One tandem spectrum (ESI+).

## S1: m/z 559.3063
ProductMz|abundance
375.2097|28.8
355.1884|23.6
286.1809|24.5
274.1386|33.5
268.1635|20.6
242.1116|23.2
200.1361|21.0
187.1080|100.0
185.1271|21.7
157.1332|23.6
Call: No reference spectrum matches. No formula scored well. RT 147 s.

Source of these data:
Species: Homo sapiens
Mass spectrometer: maXis
Study design: MS/MS data were collected from human stool samples in a time course study.
Method: maXis instrument, MS/MS
Material: stool
Dataset: Human Stool Study from Human Stool
Tags: Human, Time Course, Stool
Repository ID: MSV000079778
